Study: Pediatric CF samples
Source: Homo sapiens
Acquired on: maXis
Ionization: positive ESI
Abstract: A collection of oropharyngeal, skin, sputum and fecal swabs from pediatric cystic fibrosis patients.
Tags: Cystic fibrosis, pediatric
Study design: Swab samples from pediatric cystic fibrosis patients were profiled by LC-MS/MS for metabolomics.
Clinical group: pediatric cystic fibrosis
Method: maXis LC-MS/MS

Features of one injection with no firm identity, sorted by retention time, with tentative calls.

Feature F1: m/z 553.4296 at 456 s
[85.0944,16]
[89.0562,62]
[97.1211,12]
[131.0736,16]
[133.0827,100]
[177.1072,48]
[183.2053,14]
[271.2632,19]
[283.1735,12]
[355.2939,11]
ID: Ion formula probably C29H61O9+. Some main peaks are unassigned, so the spectrum may be mixed.

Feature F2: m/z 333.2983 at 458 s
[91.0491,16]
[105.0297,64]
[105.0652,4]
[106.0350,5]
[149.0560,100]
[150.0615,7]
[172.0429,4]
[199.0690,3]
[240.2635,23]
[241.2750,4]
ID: Ion formula probably C19H41O4+. A better scan would help confirm this. Some main peaks are unassigned, so the spectrum may be mixed.

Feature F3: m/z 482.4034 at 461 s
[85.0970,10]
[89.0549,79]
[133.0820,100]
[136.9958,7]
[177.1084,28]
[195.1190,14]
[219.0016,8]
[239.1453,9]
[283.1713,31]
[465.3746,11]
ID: Ion formula C25H56NO7+; adduct and structure open. A better scan would help confirm this. Some main peaks are unassigned, so the spectrum may be mixed.

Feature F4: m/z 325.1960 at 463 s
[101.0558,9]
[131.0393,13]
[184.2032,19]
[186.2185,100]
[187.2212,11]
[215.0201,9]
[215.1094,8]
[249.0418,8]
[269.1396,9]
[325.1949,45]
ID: Ion formula probably C16H30NaO5+. This ion alone may not settle the call. Some main peaks are unassigned, so the spectrum may be mixed.

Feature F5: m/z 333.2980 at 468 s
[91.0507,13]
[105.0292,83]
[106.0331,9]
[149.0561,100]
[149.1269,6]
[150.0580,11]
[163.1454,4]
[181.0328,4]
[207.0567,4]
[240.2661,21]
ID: Ion formula probably C19H41O4+. A better scan would help confirm this. Some main peaks are unassigned, so the spectrum may be mixed.

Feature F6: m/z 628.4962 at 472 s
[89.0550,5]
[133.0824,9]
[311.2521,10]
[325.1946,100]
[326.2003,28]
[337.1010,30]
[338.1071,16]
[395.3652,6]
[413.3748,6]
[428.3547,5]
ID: Ion formula probably C32H70NO10+.

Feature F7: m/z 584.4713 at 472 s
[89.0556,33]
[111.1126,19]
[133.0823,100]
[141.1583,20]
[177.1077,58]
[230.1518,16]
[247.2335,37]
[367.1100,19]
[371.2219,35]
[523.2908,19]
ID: C30H66NO9+; most likely C30H62O9 as [M+NH4]+. No structure assigned. Some main peaks are unassigned, so the spectrum may be mixed.

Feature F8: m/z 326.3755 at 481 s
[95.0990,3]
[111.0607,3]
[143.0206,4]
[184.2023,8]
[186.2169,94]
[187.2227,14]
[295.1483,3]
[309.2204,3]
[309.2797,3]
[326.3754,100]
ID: Ion formula C22H48N+; adduct and structure open. A better scan would help confirm this. Some main peaks are unassigned, so the spectrum may be mixed.

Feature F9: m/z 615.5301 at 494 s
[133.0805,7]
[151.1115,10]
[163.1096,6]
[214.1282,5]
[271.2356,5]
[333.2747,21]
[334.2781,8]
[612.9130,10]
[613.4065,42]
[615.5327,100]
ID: Small ions: 151.1115 C10H15O+. Formula: undetermined. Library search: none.

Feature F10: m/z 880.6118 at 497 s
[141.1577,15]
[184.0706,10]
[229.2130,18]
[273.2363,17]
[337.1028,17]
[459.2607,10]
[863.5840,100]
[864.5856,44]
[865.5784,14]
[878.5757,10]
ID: Mass differences fit NH3 to 863.5840. Formula: undetermined. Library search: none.

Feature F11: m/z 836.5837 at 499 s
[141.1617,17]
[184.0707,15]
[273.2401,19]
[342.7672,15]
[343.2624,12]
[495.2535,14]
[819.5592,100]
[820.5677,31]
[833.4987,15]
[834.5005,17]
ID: Mass differences fit NH3 to 819.5592. Formula: undetermined. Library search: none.

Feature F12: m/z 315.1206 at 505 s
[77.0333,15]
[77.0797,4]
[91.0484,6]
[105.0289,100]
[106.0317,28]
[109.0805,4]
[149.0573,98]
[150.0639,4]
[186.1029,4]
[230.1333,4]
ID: Ion formula C18H19O5+; adduct and structure open. A better scan would help confirm this. Some main peaks are unassigned, so the spectrum may be mixed.

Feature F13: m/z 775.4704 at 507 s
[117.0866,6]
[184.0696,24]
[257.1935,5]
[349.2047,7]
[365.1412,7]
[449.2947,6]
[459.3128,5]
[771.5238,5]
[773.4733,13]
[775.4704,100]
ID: Formula: undetermined. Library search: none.

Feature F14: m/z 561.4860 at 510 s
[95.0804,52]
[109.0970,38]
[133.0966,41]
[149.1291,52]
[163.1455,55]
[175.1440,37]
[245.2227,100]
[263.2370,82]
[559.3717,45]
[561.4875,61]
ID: Ion formula C36H65O4+; adduct and structure open. Some main peaks are unassigned, so the spectrum may be mixed.

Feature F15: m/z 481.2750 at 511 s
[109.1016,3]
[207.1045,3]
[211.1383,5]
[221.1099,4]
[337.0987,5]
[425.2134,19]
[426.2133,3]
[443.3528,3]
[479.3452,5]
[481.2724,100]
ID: Mass differences fit C4H8 to 425.2134. Small ions: 109.1016 C8H13+. Formula: undetermined. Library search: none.
